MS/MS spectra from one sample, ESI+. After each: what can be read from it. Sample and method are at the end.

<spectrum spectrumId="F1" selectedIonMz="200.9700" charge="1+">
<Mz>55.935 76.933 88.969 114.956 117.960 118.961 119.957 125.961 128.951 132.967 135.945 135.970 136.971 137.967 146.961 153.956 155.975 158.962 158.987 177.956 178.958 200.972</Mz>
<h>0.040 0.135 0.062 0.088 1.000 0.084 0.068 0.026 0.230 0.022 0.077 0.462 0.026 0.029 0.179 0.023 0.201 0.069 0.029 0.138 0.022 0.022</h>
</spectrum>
Likely inorganic or metal-containing ion. Retention time: 7.8 min.

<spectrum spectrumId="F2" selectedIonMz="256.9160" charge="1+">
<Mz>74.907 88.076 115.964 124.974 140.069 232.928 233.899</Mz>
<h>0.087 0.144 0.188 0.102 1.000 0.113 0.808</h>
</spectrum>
Likely inorganic or metal-containing ion. This scan alone may not settle the call. Retention time: 7.8 min.

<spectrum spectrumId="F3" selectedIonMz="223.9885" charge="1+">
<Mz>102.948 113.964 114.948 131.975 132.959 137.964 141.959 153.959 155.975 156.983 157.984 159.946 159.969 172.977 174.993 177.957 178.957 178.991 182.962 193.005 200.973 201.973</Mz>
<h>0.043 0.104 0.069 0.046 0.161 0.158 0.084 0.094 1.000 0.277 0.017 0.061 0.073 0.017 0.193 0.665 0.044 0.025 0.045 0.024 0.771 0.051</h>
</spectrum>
Likely inorganic or metal-containing ion. Retention time: 7.9 min.

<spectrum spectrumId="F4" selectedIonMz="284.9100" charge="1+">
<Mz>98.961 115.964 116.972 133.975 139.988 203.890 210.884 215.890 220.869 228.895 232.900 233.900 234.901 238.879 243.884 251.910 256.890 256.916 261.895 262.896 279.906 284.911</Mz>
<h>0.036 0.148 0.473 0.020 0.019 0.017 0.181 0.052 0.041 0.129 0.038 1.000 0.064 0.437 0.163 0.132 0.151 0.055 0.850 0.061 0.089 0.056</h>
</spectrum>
Likely inorganic or metal-containing ion. Retention time: 8.1 min.

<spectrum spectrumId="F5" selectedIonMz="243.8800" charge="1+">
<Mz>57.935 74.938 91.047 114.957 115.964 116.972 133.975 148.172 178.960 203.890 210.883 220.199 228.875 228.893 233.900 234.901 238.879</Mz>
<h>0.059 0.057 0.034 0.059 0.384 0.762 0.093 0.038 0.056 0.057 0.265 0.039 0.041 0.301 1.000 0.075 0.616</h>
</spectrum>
Likely inorganic or metal-containing ion. Retention time: 8.1 min.

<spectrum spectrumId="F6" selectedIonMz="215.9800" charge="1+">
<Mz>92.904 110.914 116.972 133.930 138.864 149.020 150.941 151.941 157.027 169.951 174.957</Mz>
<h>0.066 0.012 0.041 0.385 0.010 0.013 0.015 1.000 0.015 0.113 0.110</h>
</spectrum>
Likely inorganic or metal-containing ion. Retention time: 8.1 min.

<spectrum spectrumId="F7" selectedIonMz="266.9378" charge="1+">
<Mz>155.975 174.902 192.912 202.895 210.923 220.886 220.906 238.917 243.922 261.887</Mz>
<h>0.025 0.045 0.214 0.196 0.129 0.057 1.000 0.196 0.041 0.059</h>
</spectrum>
Likely inorganic or metal-containing ion. Retention time: 8.1 min.

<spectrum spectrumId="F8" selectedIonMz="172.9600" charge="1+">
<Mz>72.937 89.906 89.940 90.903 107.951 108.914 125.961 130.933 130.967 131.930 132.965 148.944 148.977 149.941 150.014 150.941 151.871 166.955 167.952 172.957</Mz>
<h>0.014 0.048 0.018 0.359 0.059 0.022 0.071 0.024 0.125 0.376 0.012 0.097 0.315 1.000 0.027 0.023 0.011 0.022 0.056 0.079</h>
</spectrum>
Likely inorganic or metal-containing ion. Retention time: 8.1 min.

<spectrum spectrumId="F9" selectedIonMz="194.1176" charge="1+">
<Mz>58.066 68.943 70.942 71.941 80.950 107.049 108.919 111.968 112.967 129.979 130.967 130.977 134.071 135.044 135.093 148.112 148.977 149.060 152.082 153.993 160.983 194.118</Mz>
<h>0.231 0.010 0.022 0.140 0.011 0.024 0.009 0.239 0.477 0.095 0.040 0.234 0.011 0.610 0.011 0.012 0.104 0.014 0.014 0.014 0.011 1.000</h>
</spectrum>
Peaks explained: 135.044 C8H7O2+, 58.066 C3H8N+. Ion C11H16NO2+, likely [M]+ of C11H16NO2; structure open. Retention time: 8.1 min.

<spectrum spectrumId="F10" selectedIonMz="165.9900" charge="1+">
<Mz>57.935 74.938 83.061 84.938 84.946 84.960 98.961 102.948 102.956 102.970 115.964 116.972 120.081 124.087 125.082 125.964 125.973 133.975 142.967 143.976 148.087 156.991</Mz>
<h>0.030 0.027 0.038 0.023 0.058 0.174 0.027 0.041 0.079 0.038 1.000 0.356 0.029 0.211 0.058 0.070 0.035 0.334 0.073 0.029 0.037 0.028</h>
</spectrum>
Likely inorganic or metal-containing ion. Retention time: 8.2 min.

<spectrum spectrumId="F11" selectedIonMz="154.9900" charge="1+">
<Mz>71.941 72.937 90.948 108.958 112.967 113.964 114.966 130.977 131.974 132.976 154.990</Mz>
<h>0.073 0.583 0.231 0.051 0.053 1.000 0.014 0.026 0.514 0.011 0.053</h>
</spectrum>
Likely inorganic or metal-containing ion. Retention time: 8.2 min.

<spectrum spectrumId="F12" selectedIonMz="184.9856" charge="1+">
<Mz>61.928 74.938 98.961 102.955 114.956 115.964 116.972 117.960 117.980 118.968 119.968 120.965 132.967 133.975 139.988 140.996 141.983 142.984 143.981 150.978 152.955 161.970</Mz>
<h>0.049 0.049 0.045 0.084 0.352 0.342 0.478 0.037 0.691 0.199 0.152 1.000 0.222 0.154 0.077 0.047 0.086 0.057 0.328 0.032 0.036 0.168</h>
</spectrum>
Likely inorganic or metal-containing ion. Retention time: 8.2 min.

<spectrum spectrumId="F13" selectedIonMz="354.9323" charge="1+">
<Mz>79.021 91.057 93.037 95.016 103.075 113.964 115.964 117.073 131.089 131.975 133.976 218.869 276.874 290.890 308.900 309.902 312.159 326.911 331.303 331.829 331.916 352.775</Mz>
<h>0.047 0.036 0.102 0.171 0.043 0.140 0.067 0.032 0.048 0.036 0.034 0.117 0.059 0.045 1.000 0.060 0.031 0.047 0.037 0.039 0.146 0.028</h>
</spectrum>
Likely inorganic or metal-containing ion. Retention time: 8.2 min.

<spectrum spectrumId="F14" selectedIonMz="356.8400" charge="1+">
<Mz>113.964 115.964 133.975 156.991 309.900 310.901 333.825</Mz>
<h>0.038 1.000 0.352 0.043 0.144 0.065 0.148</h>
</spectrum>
Likely inorganic or metal-containing ion. Retention time: 8.3 min.

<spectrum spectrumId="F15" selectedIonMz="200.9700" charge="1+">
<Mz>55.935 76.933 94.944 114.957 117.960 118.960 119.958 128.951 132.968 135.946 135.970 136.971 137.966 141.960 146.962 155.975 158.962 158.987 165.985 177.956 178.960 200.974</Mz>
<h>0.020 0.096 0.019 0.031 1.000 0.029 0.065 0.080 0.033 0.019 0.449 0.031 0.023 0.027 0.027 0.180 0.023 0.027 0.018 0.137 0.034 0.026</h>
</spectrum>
Likely inorganic or metal-containing ion. Retention time: 8.3 min.

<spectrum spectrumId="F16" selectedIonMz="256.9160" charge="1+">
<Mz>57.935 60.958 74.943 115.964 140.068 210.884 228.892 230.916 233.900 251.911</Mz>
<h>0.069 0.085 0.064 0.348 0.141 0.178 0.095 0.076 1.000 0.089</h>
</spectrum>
Likely inorganic or metal-containing ion. Retention time: 8.3 min.

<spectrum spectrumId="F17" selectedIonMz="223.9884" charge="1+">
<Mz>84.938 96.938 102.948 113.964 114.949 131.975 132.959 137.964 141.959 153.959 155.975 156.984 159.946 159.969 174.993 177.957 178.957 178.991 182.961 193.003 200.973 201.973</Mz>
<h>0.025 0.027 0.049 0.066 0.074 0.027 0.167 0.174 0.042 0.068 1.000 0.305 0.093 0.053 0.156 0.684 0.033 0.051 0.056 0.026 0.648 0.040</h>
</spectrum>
Likely inorganic or metal-containing ion. Retention time: 8.4 min.

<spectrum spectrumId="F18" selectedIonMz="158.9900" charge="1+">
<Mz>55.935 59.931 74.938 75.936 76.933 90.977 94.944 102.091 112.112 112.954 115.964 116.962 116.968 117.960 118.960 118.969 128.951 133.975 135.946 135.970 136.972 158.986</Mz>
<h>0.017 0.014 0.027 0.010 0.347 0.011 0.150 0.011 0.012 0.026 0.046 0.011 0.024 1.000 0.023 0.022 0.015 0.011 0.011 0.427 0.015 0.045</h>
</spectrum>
Likely inorganic or metal-containing ion. Retention time: 8.5 min.

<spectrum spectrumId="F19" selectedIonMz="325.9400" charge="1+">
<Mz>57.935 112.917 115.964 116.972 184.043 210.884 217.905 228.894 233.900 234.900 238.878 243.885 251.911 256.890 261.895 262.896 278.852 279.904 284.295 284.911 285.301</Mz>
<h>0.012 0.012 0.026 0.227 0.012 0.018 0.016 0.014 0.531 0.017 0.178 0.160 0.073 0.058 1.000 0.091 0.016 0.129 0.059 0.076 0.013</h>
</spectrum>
Likely inorganic or metal-containing ion. Retention time: 8.5 min.

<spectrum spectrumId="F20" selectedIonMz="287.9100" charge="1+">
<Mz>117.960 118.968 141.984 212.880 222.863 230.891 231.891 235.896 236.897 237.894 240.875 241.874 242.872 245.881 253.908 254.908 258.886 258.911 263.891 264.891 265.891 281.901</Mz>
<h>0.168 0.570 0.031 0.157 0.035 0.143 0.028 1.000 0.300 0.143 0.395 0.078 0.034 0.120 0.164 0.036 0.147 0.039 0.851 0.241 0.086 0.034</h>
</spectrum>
Likely inorganic or metal-containing ion. Retention time: 8.5 min.

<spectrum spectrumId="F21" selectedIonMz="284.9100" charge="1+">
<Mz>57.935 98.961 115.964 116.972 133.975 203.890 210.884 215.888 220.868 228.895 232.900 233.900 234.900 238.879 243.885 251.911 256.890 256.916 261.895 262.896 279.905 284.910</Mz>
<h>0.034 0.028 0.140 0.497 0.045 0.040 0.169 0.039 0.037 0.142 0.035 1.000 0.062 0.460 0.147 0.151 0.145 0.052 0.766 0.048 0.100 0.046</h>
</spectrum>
Likely inorganic or metal-containing ion. Retention time: 8.6 min.

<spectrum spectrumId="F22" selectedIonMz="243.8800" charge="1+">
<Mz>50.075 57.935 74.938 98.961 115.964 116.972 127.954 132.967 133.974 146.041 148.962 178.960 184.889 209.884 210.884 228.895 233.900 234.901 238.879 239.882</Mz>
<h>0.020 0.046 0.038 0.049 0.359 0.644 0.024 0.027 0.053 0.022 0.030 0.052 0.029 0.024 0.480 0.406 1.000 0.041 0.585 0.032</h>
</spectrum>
Likely inorganic or metal-containing ion. Retention time: 8.6 min.

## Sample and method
MS platform: Q Exactive
Study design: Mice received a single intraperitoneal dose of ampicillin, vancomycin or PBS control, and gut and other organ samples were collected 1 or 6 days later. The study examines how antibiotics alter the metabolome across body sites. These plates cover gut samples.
Run type: blank
Method: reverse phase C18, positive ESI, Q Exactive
Project: ABX 3D Mouse Plates 1-16
